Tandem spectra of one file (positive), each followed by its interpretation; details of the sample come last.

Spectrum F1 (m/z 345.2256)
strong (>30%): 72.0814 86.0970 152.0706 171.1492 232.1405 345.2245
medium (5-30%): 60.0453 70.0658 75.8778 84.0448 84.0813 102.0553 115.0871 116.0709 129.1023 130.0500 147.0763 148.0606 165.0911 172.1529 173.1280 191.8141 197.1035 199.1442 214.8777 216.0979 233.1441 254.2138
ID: Small ions: 171.1492 C9H19N2O+, 152.0706 C8H10NO2+, 130.0500 C5H8NO3+, 129.1023 C6H13N2O+, 116.0709 C5H10NO2+, 115.0871 C5H11N2O+, 102.0553 C4H8NO2+, 86.0970 C5H12N+, 84.0813 C5H10N+, 84.0448 C4H6NO+. Often a marker: 86.0970 (leucine or isoleucine immonium); isomers are possible. Formula: undetermined. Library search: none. Retention time: 25 s.

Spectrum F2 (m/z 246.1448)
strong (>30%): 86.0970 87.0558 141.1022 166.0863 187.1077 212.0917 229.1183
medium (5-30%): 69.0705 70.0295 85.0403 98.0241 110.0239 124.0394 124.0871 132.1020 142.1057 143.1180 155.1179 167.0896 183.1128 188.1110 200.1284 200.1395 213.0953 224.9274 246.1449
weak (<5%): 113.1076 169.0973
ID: Ion C10H20N3O4+, likely [M+H]+ of C10H19N3O4; structure open. Retention time: 32 s.
Ranked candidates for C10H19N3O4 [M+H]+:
18% Asparaginyl-Isoleucine, CCC(C)C(NC(=O)C(N)CC(N)=O)C(=O)O
4% Asn-Leu, CC(C)CC(NC(=O)C(N)CC(N)=O)C(=O)O
78% something else
Assigned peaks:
m/z 69.0705 C5H9+
m/z 70.0295 C3H4NO+
m/z 85.0403 C3H5N2O+
m/z 86.0970 C5H12N+
m/z 87.0558 C3H7N2O+
m/z 98.0241 C4H4NO2+
m/z 110.0239 C5H4NO2+
m/z 113.1076 C6H13N2+
m/z 124.0394 C6H6NO2+
m/z 124.0871 C6H10N3+
m/z 132.1020 C6H14NO2+
m/z 141.1022 C7H13N2O+
m/z 143.1180 C7H15N2O+
m/z 155.1179 C8H15N2O+ (C2H5NO3 lost)
m/z 166.0863 C9H12NO2+ (CH8N2O2 lost)
m/z 169.0973 C8H13N2O2+ (C2H7NO2 lost)
m/z 183.1128 C9H15N2O2+ (CH5NO2 lost)
m/z 187.1077 C8H15N2O3+ (C2H5NO lost)
m/z 200.1395 C9H18N3O2+ (CH2O2 lost)
m/z 229.1183 C10H17N2O4+ (NH3 lost)
m/z 246.1449 C10H20N3O4+ (precursor)

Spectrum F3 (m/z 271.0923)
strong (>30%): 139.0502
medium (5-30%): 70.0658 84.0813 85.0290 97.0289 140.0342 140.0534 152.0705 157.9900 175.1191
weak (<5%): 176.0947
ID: Ion C11H15N2O6+, likely [M+H]+ of C11H14N2O6; structure open. Retention time: 25 s.
Ranked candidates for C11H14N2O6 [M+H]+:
13% 1 Beta-ribofuranosylpyridin-4-one 3-carboxamide, NC(=O)c1cn(C2OC(CO)C(O)C2O)ccc1=O
87% something else
Assigned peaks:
m/z 70.0658 C4H8N+
m/z 84.0813 C5H10N+
m/z 85.0290 C4H5O2+
m/z 97.0289 C5H5O2+
m/z 139.0502 C6H7N2O2+
m/z 140.0342 C6H6NO3+
m/z 152.0705 C8H10NO2+

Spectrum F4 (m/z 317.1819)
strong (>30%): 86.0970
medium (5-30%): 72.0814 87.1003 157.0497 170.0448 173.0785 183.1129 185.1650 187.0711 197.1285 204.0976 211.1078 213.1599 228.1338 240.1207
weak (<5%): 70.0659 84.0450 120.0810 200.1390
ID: Ion C13H25N4O5+, likely [M+H]+ of C13H24N4O5; structure open. Retention time: 32 s.
Assigned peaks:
m/z 70.0659 C4H8N+
m/z 72.0814 C4H10N+
m/z 84.0450 C4H6NO+
m/z 86.0970 C5H12N+
m/z 120.0810 C8H10N+
m/z 157.0497 C7H9O4+
m/z 170.0448 C7H8NO4+
m/z 183.1129 C9H15N2O2+
m/z 185.1650 C10H21N2O+
m/z 187.0711 C7H11N2O4+
m/z 197.1285 C10H17N2O2+
m/z 200.1390 C9H18N3O2+
m/z 204.0976 C7H14N3O4+
m/z 211.1078 C10H15N2O3+
m/z 213.1599 C11H21N2O2+

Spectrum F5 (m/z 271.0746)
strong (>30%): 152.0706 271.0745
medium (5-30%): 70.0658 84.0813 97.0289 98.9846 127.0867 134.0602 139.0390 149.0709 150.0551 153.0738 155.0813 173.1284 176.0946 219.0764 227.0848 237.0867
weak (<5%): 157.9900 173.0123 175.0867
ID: Ion C11H15N2O4S+, likely [M+H]+ of C11H14N2O4S; structure open. Retention time: 29 s.
Ranked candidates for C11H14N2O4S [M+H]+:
23% Cc1ncc(CO)c(C2NC(C(=O)O)CS2)c1O
4% Cc1ncc(CO)c(C=NC(CS)C(=O)O)c1O (in silico)
73% something else
Assigned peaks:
m/z 70.0658 C4H8N+
m/z 84.0813 C5H10N+
m/z 97.0289 C5H5O2+
m/z 127.0867 C6H11N2O+
m/z 134.0602 C8H8NO+
m/z 139.0390 C7H7O3+
m/z 149.0709 C8H9N2O+
m/z 150.0551 C8H8NO2+
m/z 152.0706 C8H10NO2+
m/z 155.0813 C7H11N2O2+
m/z 175.0867 C10H11N2O+ (CH4O3S lost)
m/z 176.0946 C10H12N2O+•
m/z 219.0764 C11H11N2O3+ (H4OS lost)
m/z 227.0848 C10H15N2O2S+ (CO2 lost)
m/z 237.0867 C11H13N2O4+ (H2S lost)
m/z 271.0745 C11H15N2O4S+ (precursor)

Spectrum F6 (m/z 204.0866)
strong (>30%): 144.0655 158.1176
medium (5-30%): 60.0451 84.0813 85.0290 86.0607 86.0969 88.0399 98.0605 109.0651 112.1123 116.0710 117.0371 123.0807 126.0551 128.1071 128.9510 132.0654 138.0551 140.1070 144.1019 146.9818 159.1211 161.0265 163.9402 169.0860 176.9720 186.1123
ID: Ion C8H14NO5+, likely [M+H]+ of C8H13NO5; structure open. Some main peaks are unassigned, so the spectrum may be mixed. Retention time: 28 s.

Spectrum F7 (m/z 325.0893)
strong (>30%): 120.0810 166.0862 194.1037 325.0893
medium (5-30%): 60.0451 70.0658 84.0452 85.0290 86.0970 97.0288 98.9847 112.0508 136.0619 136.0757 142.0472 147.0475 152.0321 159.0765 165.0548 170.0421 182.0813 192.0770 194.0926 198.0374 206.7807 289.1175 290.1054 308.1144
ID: Small ions: 159.0765 C6H11N2O3+, 136.0757 C8H10NO+, 136.0619 C5H6N5+, 120.0810 C8H10N+, 112.0508 C4H6N3O+, 97.0288 C5H5O2+, 86.0970 C5H12N+, 85.0290 C4H5O2+. Often a marker: 136.0757 (tyrosine immonium), 120.0810 (phenylalanine immonium); isomers are possible. Tentative formulas, best first: C11H13N6O6+, score 0.09. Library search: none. Retention time: 30 s.

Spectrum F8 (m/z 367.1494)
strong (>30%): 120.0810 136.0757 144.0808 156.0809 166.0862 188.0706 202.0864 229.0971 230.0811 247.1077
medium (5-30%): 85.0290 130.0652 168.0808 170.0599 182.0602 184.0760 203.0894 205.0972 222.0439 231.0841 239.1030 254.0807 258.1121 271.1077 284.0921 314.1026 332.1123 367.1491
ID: Ion C17H23N2O7+, likely [M+H]+ of C17H22N2O7; structure open. Retention time: 30 s.
Ranked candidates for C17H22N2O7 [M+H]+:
28% Tryptophan 2-C-mannoside, NC(Cc1c(C2OC(CO)C(O)C(O)C2O)[nH]c2ccccc12)C(=O)O
7% 1-beta-D-Glucopyranosyl-L-tryptophan, NC(Cc1cn(C2OC(CO)C(O)C(O)C2O)c2ccccc12)C(=O)O
65% something else
Assigned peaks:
m/z 85.0290 C4H5O2+
m/z 120.0810 C8H10N+
m/z 130.0652 C9H8N+
m/z 136.0757 C8H10NO+
m/z 144.0808 C10H10N+
m/z 156.0809 C11H10N+
m/z 166.0862 C9H12NO2+
m/z 168.0808 C12H10N+
m/z 170.0599 C11H8NO+
m/z 182.0602 C12H8NO+
m/z 184.0760 C12H10NO+
m/z 188.0706 C11H10NO2+
m/z 202.0864 C12H12NO2+
m/z 205.0972 C11H13N2O2+
m/z 229.0971 C13H13N2O2+
m/z 230.0811 C13H12NO3+
m/z 239.1030 C11H15N2O4+
m/z 247.1077 C13H15N2O3+
m/z 271.1077 C15H15N2O3+ (C2H8O4 lost)
m/z 284.0921 C16H14NO4+ (CH9NO3 lost)
m/z 314.1026 C17H16NO5+ (2 H2O + NH3 lost)
m/z 367.1491 C17H23N2O7+ (precursor)

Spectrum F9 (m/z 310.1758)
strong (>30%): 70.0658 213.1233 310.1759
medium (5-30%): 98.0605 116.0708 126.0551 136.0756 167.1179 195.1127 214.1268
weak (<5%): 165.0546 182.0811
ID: [M+H]+ of C15H23N3O4; probably Pro-Pro-Pro, O=C(O)C1CCCN1C(=O)C1CCCN1C(=O)C1CCCN1 or a near isomer. Retention time: 35 s.
Ranked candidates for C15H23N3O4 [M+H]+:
78% Pro-Pro-Pro, O=C(O)C1CCCN1C(=O)C1CCCN1C(=O)C1CCCN1
22% something else
Assigned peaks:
m/z 70.0658 C4H8N+
m/z 98.0605 C5H8NO+
m/z 116.0708 C5H10NO2+
m/z 126.0551 C6H8NO2+
m/z 136.0756 C8H10NO+
m/z 165.0546 C9H9O3+
m/z 167.1179 C9H15N2O+
m/z 182.0811 C9H12NO3+
m/z 195.1127 C10H15N2O2+
m/z 213.1233 C10H17N2O3+ (C5H7NO lost)
m/z 310.1759 C15H24N3O4+ (precursor)

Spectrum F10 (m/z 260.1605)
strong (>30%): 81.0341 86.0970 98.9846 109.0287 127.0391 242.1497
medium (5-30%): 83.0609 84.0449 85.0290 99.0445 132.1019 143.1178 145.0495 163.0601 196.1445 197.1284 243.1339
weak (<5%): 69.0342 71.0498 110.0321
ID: Ion C11H22N3O4+, likely [M+H]+ of C11H21N3O4; structure open. Retention time: 37 s.
Ranked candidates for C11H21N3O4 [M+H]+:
15% Gln-Leu, CC(C)CC(NC(=O)C(N)CCC(N)=O)C(=O)O
85% something else
Assigned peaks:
m/z 69.0342 C4H5O+
m/z 71.0498 C4H7O+
m/z 81.0341 C5H5O+
m/z 83.0609 C4H7N2+
m/z 84.0449 C4H6NO+
m/z 85.0290 C4H5O2+
m/z 86.0970 C5H12N+
m/z 99.0445 C5H7O2+
m/z 109.0287 C6H5O2+
m/z 127.0391 C6H7O3+
m/z 132.1019 C6H14NO2+
m/z 143.1178 C7H15N2O+
m/z 145.0495 C6H9O4+
m/z 196.1445 C10H18N3O+ (CH2O2 + H2O lost)
m/z 197.1284 C10H17N2O2+ (CH5NO2 lost)
m/z 242.1497 C11H20N3O3+ (H2O lost)
m/z 243.1339 C11H19N2O4+ (NH3 lost)

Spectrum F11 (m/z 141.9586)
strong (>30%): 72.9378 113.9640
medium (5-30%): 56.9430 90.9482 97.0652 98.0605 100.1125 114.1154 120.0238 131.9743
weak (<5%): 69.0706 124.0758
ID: Likely inorganic or metal-containing ion. Retention time: 26 s.

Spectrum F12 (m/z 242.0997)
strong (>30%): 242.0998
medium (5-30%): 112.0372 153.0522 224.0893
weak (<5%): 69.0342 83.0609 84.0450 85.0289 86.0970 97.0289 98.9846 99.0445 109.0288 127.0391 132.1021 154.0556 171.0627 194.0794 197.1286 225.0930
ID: Likely pantothenic acid, CC(C)(CO)C(O)C(=O)NCCC(=O)O (C9H17NO5, [M+Na]+). Retention time: 36 s.
Ranked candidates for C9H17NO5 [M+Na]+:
79% pantothenic acid, CC(C)(CO)C(O)C(=O)NCCC(=O)O
21% something else
Assigned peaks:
m/z 69.0342 C4H5O+
m/z 84.0450 C4H6NO+
m/z 85.0289 C4H5O2+
m/z 86.0970 C5H12N+
m/z 97.0289 C5H5O2+
m/z 99.0445 C5H7O2+
m/z 109.0288 C6H5O2+
m/z 112.0372 C3H7NNaO2+
m/z 127.0391 C6H7O3+
m/z 132.1021 C6H14NO2+
m/z 153.0522 C6H10NaO3+ (C3H7NO2 lost)
m/z 171.0627 C6H12NaO4+ (C3H5NO lost)
m/z 194.0794 C8H13NNaO3+ (CH4O2 lost)
m/z 224.0893 C9H15NNaO4+ (H2O lost)
m/z 242.0998 C9H17NNaO5+ (precursor)

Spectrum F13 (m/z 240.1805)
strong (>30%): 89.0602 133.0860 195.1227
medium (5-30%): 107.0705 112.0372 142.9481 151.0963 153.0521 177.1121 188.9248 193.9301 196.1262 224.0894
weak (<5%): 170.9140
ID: Likely 3,6,9,12-Tetraoxatetradecan-1-ol, CCOCCOCCOCCOCCO (C10H22O5, [M+NH4]+). Likely class: Organooxygen compounds. Retention time: 34 s.
Ranked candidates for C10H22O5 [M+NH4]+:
71% 3,6,9,12-Tetraoxatetradecan-1-ol, CCOCCOCCOCCOCCO
29% something else
Assigned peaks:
m/z 89.0602 C4H9O2+
m/z 107.0705 C4H11O3+
m/z 151.0963 C6H15O4+ (C4H11NO lost)
m/z 177.1121 C8H17O4+ (C2H9NO lost)
m/z 195.1227 C8H19O5+ (C2H7N lost)

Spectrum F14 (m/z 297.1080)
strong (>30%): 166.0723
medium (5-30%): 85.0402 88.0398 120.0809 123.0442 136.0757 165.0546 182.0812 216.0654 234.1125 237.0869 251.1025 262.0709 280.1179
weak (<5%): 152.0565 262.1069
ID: Tentatively Aspartyltyrosine, NC(CC(=O)O)C(=O)NC(Cc1ccc(O)cc1)C(=O)O or a related isomer (C13H16N2O6, [M+H]+). Retention time: 30 s.
Ranked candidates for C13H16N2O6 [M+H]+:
61% Aspartyltyrosine, NC(CC(=O)O)C(=O)NC(Cc1ccc(O)cc1)C(=O)O
8% NC(CC(=O)NC(Cc1ccc(O)cc1)C(=O)O)C(=O)O
31% something else
Assigned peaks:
m/z 85.0402 C3H5N2O+
m/z 88.0398 C3H6NO2+
m/z 120.0809 C8H10N+
m/z 123.0442 C7H7O2+
m/z 136.0757 C8H10NO+
m/z 152.0565 C4H10NO5+
m/z 165.0546 C9H9O3+
m/z 166.0723 C5H12NO5+
m/z 182.0812 C9H12NO3+
m/z 216.0654 C12H10NO3+ (CH7NO3 lost)
m/z 237.0869 C11H13N2O4+ (C2H4O2 lost)
m/z 251.1025 C12H15N2O4+ (CH2O2 lost)
m/z 262.0709 C13H12NO5+ (H2O + NH3 lost)

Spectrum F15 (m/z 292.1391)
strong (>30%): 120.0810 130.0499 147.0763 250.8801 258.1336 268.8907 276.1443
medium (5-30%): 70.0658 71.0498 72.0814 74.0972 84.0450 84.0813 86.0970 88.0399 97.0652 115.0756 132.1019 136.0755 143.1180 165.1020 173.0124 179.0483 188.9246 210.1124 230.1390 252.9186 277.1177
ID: The ion is C12H22NO7+. Retention time: 28 s.

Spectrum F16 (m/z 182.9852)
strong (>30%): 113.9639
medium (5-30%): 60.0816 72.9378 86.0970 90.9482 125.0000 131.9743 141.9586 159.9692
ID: Likely inorganic or metal-containing ion. Retention time: 30 s.

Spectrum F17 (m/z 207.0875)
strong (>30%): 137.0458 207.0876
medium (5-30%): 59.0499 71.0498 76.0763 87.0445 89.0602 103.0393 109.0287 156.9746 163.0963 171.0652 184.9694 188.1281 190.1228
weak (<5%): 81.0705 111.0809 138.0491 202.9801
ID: Ion C9H11N4O2+, likely [M+H]+ of C9H10N4O2; structure open. Retention time: 35 s.
Ranked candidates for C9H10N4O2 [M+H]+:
9% CC(=O)CCn1cnc2c(=O)[nH]cnc21 (in silico)
5% CC(=O)CCn1cnc2nc[nH]c(=O)c21 (in silico)
4% 9-(oxolan-2-yl)-1H-purin-6-one, O=c1[nH]cnc2c1ncn2C1CCCO1
3% 9-[(Z)-4-hydroxybut-2-enyl]-1H-purin-6-one, O=c1[nH]cnc2c1ncn2CC=CCO
79% something else
Assigned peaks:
m/z 59.0499 C3H7O+
m/z 71.0498 C4H7O+
m/z 81.0705 C6H9+
m/z 87.0445 C4H7O2+
m/z 109.0287 C6H5O2+ (C3H6N4 lost)
m/z 111.0809 C7H11O+ (C2N4O lost)
m/z 137.0458 C5H5N4O+ (C4H6O lost)
m/z 207.0876 C9H11N4O2+ (precursor)

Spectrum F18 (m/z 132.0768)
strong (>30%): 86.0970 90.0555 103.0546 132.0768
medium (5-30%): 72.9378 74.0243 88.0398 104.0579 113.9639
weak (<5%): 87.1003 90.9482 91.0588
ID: Likely Creatine, CN(CC(=O)O)C(=N)N (C4H9N3O2, [M+H]+). Retention time: 30 s.
Ranked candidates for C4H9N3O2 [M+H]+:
85% Creatine, CN(CC(=O)O)C(=N)N
15% something else
Assigned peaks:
m/z 74.0243 C2H4NO2+ (C2H6N2 lost)
m/z 88.0398 C3H6NO2+ (CH4N2 lost)
m/z 90.0555 C3H8NO2+ (CH2N2 lost)
m/z 132.0768 C4H10N3O2+ (precursor)

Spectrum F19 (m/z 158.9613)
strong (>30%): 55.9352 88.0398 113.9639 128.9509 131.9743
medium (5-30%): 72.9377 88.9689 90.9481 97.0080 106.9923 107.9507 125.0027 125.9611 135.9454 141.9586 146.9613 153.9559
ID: Likely inorganic or metal-containing ion. Retention time: 28 s.

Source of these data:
Sample origin: Homo sapiens
Mass spectrometer: Q Exactive
Study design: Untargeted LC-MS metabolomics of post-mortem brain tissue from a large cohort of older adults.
Material: brain tissue
Project: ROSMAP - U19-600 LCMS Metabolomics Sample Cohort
Keywords: brain
MassIVE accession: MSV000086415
